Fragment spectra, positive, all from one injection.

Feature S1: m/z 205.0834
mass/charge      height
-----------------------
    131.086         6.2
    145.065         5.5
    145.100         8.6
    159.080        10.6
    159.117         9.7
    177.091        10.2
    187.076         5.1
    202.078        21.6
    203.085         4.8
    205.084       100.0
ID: Ion formula probably C10H14NaO3+. Observed at 246 s.

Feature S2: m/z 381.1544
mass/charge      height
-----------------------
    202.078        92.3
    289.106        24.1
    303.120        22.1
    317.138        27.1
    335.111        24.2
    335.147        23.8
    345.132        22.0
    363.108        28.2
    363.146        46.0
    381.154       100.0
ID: Ion C19H25O8+, likely [M+H]+ of C19H24O8; structure open. Observed at 260 s.

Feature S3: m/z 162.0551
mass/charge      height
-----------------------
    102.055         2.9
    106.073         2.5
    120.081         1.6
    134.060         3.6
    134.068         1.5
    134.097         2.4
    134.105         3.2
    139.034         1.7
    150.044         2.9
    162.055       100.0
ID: Ion C9H8NO2+, likely [M+H]+ of C9H7NO2; structure open. Observed at 255 s.

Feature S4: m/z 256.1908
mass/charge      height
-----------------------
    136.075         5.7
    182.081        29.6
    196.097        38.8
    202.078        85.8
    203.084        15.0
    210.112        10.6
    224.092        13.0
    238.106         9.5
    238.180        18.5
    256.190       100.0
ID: Ion formula probably C14H26NO3+. This spectrum alone may not be enough to confirm it. Observed at 242 s.

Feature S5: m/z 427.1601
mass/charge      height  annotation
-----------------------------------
    202.078       100.0
    203.084        21.3
    303.123         9.9 C17H19O5+ loss of C3H8O5
    331.118         9.4 C18H19O6+ loss of C2H8O4
    349.091         8.6
    363.143        16.1
    373.129         8.1 C20H21O7+ loss of 3 H2O
    391.140        14.8 C20H23O8+ loss of 2 H2O
    409.113        11.1
    409.153        17.9
ID: Ion C20H27O10+, likely [M+H]+ of C20H26O10; structure open. Confidence 0.83. Observed at 251 s.

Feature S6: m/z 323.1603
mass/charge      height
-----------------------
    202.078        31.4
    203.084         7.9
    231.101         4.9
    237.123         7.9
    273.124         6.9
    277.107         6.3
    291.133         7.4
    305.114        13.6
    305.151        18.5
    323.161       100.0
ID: Ion formula probably C16H23N2O5+. This spectrum alone may not be enough to confirm it. Observed at 192 s.

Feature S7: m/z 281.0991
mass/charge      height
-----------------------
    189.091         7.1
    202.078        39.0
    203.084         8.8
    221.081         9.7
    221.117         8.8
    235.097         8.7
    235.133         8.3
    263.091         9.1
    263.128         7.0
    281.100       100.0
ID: Ion formula probably C12H18NaO6+. This ion alone may not settle the call. Observed at 253 s.

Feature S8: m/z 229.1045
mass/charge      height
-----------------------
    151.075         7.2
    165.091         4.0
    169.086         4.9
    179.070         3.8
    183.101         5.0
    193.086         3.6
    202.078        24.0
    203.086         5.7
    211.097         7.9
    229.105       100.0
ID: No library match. No confident formula. Observed at 201 s.

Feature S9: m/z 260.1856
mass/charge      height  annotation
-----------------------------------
     85.028         5.4 C4H5O2+ loss of C9H21NO2
     99.044       100.0 C5H7O2+ loss of C8H19NO2
    179.107         2.5
    200.047         1.7
    200.070         1.8
    201.112        17.9 C10H17O4+ loss of C3H9N
    202.078        39.4
    203.084         9.4
    242.081         2.2
    260.186        68.8 C13H26NO4+ precursor
ID: Ion formula probably C13H26NO4+. This spectrum alone may not be enough to confirm it. Confidence 0.83. Observed at 252 s.

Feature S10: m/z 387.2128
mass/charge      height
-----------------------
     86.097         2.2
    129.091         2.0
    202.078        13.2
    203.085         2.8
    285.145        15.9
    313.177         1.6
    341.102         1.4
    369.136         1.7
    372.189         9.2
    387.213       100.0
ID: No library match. No confident formula. Fragments with one fitting formula: 129.091 C7H13O2+, 86.097 C5H12N+. Observed at 203 s.

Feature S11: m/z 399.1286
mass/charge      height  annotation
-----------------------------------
     70.065         8.6
     86.096         9.2
    202.078       100.0
    203.084        18.8
    275.092         8.8 C15H15O5+ loss of C3H8O5
    317.102         9.5 C17H17O6+ loss of CH6O4
    321.098        12.0 C16H17O7+ loss of C2H6O3
    335.111        20.5
    363.107        16.4 C18H19O8+ loss of 2 H2O
    381.122        14.3
ID: Ion C18H23O10+, likely [M+H]+ of C18H22O10; structure open. Confidence 0.71. Observed at 208 s.

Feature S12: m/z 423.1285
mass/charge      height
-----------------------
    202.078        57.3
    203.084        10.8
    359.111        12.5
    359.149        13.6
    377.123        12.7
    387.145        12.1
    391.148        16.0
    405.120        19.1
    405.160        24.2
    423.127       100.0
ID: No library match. No confident formula. Precursor loses CH2O2 to 377.123. Observed at 254 s.

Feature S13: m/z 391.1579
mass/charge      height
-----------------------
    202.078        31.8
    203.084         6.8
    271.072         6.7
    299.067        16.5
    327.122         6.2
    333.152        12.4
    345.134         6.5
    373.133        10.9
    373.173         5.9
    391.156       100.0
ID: Probably not a sample metabolite as such: calcium adduct ion, CaC15H31N2O5S+. Confidence 0.51. Observed at 226 s.

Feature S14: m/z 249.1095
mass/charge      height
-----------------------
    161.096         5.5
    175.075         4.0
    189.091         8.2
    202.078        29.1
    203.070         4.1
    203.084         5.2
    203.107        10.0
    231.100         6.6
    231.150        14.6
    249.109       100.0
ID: Ion formula probably C12H18NaO4+. This ion alone may not settle the call. Observed at 224 s.

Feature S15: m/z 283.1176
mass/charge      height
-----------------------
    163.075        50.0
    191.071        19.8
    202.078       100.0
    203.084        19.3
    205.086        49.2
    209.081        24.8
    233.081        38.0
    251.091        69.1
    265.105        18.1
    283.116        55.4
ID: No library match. No confident formula. Precursor loses CH4O to 251.091. Observed at 233 s.

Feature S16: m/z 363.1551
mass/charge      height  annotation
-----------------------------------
    202.078        41.4
    203.082         8.2
    287.139        19.7 C16H19N2O3+ loss of C2H4O3
    299.127        10.3
    317.099        10.5
    317.140         8.2
    331.130        19.8 C17H19N2O5+ loss of CH4O
    345.099         7.4
    345.143        14.0
    363.155       100.0 C18H23N2O6+ precursor
ID: Ion formula probably C18H23N2O6+. This spectrum alone may not be enough to confirm it. Confidence 0.58. Observed at 210 s.

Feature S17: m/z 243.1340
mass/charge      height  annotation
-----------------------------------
     70.065        26.6 C4H8N+ loss of C7H11NO4
     84.044        18.2 C4H6NO+ loss of C7H13NO3
     86.096        31.5 C5H12N+ loss of C6H7NO4
    123.080        18.7 C8H11O+ loss of C3H8N2O3
    132.102        36.0 C6H14NO2+ loss of C5H5NO2
    183.114        18.8 C9H15N2O2+ loss of C2H4O2
    197.129        26.2 C10H17N2O2+ loss of CH2O2
    202.078       100.0
    203.084        19.5
    243.137        56.0
ID: Ion C11H19N2O4+, likely [M+H]+ of C11H18N2O4; structure open. Confidence 0.76. Observed at 214 s.

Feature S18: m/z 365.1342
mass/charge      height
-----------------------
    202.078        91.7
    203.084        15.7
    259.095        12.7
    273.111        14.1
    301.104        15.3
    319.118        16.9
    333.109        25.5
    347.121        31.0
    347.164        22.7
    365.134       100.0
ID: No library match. No confident formula. Observed at 195 s.

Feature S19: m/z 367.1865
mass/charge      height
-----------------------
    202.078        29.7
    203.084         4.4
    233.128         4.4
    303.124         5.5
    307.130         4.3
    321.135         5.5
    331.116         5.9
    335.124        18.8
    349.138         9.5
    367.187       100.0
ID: Probably not a sample metabolite as such: calcium adduct ion, CaC12H31N4O6+. Confidence 0.62. Observed at 210 s.

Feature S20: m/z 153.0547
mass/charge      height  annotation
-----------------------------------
     93.070        30.2
     95.049        20.3 C6H7O+ loss of C2H2O2
     97.065         7.3 C6H9O+ loss of C2O2
    107.049        19.9 C7H7O+ loss of CH2O2
    107.085        23.5
    111.044         8.9 C6H7O2+ loss of C2H2O
    111.080        16.0
    125.060        25.8 C7H9O2+ loss of CO
    135.080        31.6
    153.055       100.0 C8H9O3+ precursor
ID: Ion formula C8H9O3+; adduct and structure open. Confidence 1.00. Observed at 212 s.

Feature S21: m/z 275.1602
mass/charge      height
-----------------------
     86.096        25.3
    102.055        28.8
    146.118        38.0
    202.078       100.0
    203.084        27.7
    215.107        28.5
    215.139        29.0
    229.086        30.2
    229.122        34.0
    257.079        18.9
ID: Ion formula C12H23N2O5+; adduct and structure open. A better scan would help confirm this. Observed at 230 s.

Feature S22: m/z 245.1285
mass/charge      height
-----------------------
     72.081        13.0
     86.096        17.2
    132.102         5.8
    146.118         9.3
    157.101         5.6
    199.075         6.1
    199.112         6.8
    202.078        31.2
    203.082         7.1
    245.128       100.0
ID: Ion formula probably C14H17N2O2+. Possibly formed in the source. Observed at 238 s.

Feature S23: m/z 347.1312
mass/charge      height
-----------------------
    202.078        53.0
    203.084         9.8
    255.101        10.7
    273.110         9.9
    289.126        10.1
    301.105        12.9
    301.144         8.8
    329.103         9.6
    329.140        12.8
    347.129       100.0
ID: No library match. No confident formula. Observed at 211 s.

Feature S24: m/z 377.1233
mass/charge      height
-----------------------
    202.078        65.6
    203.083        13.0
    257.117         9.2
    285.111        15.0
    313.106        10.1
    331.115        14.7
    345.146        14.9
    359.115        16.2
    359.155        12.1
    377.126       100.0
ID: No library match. Candidate ion formulas, none certain: C19H21O8+ 0.95. Top candidate: [M+H]+ of C19H20O8. Under C19H21O8+: fragments: 313.106 C18H17O5+, 285.111 C17H17O4+, 257.117 C16H17O3+. Precursor loses CH2O2 + H2O to 313.106. Observed at 222 s.

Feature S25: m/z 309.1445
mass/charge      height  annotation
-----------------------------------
    102.055        39.3  C4H8NO2+
    120.081        63.5 C8H10N+ loss of C7H11NO5
    180.102       100.0 C10H14NO2+ loss of C5H7NO3
    200.071        18.7 C12H10NO2+ loss of C3H11NO3
    202.078        57.8
    235.109        16.4 C12H15N2O3+ loss of C3H6O2
    249.124        47.9 C13H17N2O3+ loss of C2H4O2
    260.092        23.2 C14H14NO4+ loss of CH7NO
    277.120        21.1
    309.146        75.5 C15H21N2O5+ precursor
ID: [M+H]+ of C15H20N2O5; a weak lead is COC(=O)CC(N)C(=O)NC(Cc1ccccc1)C(=O)OC or something close to it. Class: Carboxylic acids and derivatives. Confidence 0.52. Observed at 249 s.
Candidates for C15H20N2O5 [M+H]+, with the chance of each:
  COC(=O)CC(N)C(=O)NC(Cc1ccccc1)C(=O)OC: 0.52
  other: 0.48

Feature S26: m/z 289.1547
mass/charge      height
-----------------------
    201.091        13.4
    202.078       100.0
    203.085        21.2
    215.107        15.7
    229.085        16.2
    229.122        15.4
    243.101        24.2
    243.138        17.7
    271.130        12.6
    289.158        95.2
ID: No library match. Candidate ion formulas, none certain: C16H21N2O3+ 0.28. Observed at 229 s.

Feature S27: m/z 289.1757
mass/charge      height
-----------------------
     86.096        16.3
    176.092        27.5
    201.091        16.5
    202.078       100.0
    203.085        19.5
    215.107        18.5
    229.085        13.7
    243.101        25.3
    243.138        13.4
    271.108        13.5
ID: Ion formula C13H25N2O5+; adduct and structure open. A better scan would help confirm this. Observed at 213 s.

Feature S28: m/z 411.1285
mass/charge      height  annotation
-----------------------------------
    202.078        97.6
    203.084        23.3
    329.103        13.8 C18H17O6+ loss of CH6O4
    333.095        18.6
    365.122        16.7
    375.109        14.0 C19H19O8+ loss of 2 H2O
    375.145        22.0
    393.115        25.3
    393.166        21.9
    411.127       100.0 C19H23O10+ precursor
ID: Ion formula probably C19H23O10+. Confidence 0.75. Observed at 249 s.

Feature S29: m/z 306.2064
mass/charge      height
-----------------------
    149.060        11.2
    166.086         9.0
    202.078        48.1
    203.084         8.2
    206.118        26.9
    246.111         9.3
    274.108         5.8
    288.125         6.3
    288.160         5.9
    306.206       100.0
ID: Ion formula probably C18H28NO3+. Observed at 260 s.

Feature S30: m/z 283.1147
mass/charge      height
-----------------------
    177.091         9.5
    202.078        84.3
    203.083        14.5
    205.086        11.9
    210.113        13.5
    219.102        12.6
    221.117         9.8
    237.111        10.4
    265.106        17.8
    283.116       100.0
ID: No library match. No confident formula. Observed at 225 s.

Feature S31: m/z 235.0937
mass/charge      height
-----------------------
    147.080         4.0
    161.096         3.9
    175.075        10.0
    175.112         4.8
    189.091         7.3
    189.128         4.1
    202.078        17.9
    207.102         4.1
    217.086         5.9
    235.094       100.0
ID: Ion formula probably C11H16NaO4+. This ion alone may not settle the call. Observed at 255 s.

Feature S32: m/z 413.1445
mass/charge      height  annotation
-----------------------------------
    202.078       100.0
    203.084        21.8
    219.102         9.1 C13H15O3+ loss of C6H10O7
    261.113         8.1 C15H17O4+ loss of C4H8O6
    303.122         8.3 C17H19O5+ loss of C2H6O5
    331.118        13.8 C18H19O6+ loss of CH6O4
    377.125        15.0
    381.129        11.9
    395.141        15.3
    395.184         8.0
ID: Ion C19H25O10+, likely [M+H]+ of C19H24O10; structure open. Confidence 0.73. Observed at 210 s.

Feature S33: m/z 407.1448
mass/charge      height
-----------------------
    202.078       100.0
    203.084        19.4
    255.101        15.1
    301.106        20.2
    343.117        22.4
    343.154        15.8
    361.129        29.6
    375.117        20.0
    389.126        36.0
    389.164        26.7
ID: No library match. No confident formula. Observed at 250 s.

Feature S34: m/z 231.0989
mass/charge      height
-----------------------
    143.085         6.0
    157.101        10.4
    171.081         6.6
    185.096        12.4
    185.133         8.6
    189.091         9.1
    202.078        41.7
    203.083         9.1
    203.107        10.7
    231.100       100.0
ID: Ion formula probably C12H16NaO3+. This ion alone may not settle the call. Observed at 232 s.

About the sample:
Listed for the study as a whole: Synechococcus, environmental samples
Mass spectrometer: Orbitrap Exploris 480
Study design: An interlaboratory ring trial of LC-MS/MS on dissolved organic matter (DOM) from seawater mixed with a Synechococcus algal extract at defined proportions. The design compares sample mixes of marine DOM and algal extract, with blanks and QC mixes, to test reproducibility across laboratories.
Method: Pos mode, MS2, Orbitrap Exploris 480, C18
Material: marine DOM extract only
Title: DOM Interlab Ring Trial LCMS - Lab 26
